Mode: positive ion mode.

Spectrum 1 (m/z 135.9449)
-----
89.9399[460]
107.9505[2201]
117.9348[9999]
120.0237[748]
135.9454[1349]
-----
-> Reads as inorganic or metal-containing ion. Observed at 13.7 min.

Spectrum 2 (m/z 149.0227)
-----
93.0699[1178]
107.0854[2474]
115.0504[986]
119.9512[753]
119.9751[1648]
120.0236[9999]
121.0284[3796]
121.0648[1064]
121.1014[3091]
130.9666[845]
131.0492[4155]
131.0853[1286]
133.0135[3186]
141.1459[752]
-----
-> Tentative composition C8H5O3+. The call may need more than this one scan. Much of the strong signal is not assigned to this ion. Observed at 15.0 min.

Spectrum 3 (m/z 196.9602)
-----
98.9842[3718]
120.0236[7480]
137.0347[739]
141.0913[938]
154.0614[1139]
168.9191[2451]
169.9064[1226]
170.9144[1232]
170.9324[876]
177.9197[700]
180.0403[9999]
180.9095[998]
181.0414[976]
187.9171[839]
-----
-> Neutral losses: H3PO4 to 98.9842. No formula scored well. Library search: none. Observed at 14.1 min.

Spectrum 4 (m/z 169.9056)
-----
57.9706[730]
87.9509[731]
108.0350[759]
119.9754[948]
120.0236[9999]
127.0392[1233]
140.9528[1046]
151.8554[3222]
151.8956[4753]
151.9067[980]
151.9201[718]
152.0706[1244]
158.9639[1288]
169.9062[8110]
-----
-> Reads as inorganic or metal-containing ion. Observed at 14.0 min.

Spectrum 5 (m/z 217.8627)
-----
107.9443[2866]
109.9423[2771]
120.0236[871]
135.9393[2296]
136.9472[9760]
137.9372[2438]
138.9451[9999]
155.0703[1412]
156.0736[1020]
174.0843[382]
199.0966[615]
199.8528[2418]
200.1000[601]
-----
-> Reads as inorganic or metal-containing ion. Observed at 13.4 min.

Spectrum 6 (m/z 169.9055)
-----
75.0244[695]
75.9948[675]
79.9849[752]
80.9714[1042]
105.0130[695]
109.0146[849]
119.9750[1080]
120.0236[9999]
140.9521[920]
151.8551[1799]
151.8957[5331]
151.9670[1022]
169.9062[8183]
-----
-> Reads as inorganic or metal-containing ion. Observed at 13.0 min.

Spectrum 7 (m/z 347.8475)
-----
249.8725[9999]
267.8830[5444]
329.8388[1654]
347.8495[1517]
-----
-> Reads as inorganic or metal-containing ion. Observed at 14.2 min.

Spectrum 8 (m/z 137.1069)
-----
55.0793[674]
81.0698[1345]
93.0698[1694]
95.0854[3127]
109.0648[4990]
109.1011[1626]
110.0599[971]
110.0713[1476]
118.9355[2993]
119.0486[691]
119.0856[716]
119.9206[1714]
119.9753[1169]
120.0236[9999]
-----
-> Tentative composition C8H13N2+. Much of the strong signal is not assigned to this ion. Observed at 13.7 min.

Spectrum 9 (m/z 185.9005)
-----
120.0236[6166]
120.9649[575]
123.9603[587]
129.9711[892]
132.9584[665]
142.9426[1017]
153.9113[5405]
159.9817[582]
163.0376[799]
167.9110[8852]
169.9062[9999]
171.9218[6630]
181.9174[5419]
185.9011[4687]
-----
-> Reads as inorganic or metal-containing ion. Observed at 13.4 min.

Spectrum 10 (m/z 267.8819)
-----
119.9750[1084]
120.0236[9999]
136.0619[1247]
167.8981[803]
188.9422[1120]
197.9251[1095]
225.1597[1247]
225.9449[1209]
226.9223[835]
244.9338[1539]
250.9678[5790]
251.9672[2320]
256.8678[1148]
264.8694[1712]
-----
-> Reads as inorganic or metal-containing ion. Observed at 13.7 min.

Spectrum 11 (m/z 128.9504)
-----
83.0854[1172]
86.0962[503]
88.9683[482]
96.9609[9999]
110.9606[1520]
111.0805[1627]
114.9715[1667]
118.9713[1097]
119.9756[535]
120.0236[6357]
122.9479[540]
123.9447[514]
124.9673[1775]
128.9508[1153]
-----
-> Reads as inorganic or metal-containing ion. Observed at 14.5 min.

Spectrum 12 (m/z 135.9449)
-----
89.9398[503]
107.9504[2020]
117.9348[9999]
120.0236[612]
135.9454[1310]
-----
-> Reads as inorganic or metal-containing ion. Observed at 12.7 min.

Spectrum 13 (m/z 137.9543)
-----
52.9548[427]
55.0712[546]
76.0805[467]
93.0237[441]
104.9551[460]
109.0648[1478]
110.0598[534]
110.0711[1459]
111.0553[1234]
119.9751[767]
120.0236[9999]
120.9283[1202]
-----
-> Tentative composition C2H5BrNO+. Much of the strong signal is not assigned to this ion. Observed at 13.6 min.

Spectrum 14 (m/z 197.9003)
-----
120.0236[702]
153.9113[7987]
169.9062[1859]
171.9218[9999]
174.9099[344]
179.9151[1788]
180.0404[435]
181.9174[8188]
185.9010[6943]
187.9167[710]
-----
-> Reads as inorganic or metal-containing ion. Observed at 12.8 min.

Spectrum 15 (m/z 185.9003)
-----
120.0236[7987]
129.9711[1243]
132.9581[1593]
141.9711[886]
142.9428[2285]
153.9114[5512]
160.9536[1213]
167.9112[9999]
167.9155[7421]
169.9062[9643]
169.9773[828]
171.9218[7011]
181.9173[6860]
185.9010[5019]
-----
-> Reads as inorganic or metal-containing ion. Observed at 14.8 min.

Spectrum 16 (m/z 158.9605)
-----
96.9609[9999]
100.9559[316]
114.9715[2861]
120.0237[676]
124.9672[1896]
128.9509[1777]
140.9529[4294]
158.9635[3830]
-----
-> Reads as inorganic or metal-containing ion. Observed at 13.6 min.

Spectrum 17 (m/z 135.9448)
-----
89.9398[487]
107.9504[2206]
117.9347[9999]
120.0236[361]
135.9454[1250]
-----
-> Reads as inorganic or metal-containing ion. Observed at 14.7 min.

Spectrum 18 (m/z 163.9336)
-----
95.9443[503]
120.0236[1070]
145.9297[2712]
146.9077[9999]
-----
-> Tentative composition C3H3BrNO2+. Observed at 14.7 min.
Peak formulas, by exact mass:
  146.9077 C3BrO2+ (NH3 lost)

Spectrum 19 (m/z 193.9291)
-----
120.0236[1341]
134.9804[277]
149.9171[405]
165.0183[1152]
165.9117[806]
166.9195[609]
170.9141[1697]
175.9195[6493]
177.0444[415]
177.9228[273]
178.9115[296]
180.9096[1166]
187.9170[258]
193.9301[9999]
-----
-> Reads as inorganic or metal-containing ion. Observed at 12.9 min.

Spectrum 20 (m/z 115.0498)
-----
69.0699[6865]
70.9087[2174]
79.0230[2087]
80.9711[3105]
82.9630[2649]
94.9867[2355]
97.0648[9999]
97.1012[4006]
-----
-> Likely formula C4H6N2O2 ([M+H]+, ion C4H7N2O2+). Much of the strong signal is not assigned to this ion. Observed at 14.3 min.

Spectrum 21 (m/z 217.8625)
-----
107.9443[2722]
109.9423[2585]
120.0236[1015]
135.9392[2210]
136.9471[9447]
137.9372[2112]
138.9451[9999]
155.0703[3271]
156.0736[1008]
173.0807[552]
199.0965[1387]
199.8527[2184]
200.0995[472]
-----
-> Reads as inorganic or metal-containing ion. Observed at 14.4 min.

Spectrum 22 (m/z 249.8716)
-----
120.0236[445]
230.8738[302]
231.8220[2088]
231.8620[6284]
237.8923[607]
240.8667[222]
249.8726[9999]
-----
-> Reads as inorganic or metal-containing ion. Observed at 14.7 min.

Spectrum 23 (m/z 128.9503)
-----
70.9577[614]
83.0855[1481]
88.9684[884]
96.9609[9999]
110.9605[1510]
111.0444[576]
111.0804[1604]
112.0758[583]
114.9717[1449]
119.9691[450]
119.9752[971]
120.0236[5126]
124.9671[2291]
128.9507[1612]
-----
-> Reads as inorganic or metal-containing ion. Observed at 15.5 min.

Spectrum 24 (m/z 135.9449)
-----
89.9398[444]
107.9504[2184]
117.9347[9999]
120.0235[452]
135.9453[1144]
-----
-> Reads as inorganic or metal-containing ion. Observed at 15.8 min.

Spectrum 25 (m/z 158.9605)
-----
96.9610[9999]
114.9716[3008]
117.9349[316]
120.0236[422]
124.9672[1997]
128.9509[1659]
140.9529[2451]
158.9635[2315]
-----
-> Reads as inorganic or metal-containing ion. Observed at 14.6 min.

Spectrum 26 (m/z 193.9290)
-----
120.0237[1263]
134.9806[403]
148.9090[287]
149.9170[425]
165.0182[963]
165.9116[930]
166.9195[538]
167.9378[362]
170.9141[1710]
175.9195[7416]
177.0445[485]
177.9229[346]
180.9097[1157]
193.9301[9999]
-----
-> Reads as inorganic or metal-containing ion. Observed at 15.4 min.

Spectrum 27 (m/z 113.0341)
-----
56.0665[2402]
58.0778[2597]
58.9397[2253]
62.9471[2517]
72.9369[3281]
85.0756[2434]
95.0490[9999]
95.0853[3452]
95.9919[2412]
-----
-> Tentative composition C4H5N2O2+. Much of the strong signal is not assigned to this ion. Observed at 13.0 min.

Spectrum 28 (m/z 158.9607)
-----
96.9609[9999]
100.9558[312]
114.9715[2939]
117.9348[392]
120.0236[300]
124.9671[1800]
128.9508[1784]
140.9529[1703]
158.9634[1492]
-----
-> Reads as inorganic or metal-containing ion. Observed at 15.7 min.

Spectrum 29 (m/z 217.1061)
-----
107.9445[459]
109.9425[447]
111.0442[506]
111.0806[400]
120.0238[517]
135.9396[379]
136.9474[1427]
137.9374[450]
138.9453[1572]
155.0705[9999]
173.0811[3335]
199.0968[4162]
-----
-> Tentative composition C10H17O5+. The call may need more than this one scan. Observed at 14.8 min.
Peak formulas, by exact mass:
  111.0442 C6H7O2+ (C4H10O3 lost)
  111.0806 C7H11O+ (C3H6O4 lost)
  155.0705 C8H11O3+ (C2H6O2 lost)
  173.0811 C8H13O4+ (C2H4O lost)
  199.0968 C10H15O4+ (H2O lost)
Candidates, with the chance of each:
  bis(2-hydroxyethyl) hexanedioate, O=C(CCCCC(=O)OCCO)OCCO as [M+H-H2O]+, p=9%
  Lactone G (AA-DEG), O=C1CCCCC(=O)OCCOCCO1 as [M+H]+, p=9%
  6-[2-(2-hydroxyethoxy)ethoxy]-6-oxohexanoic acid, O=C(O)CCCCC(=O)OCCOCCO as [M+H-H2O]+, p=6%
  not listed, p=76%

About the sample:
Source given for the study: environmental samples
Acquired on: LTQ Orbitrap Velos Pro
Preparation in this study: Filtered stream water, nano-HPLC on in-house C18 column (ACN/water/formic acid gradient), LTQ Orbitrap Velos Pro, positive ESI, data-dependent top 5 CID MS2.
Time: day 21
Treatment: DBNPA biocide
Setting: East Elk stream
Material: stream water
Microcosm type: biotic
Health: hydraulic fracturing unimpacted
Data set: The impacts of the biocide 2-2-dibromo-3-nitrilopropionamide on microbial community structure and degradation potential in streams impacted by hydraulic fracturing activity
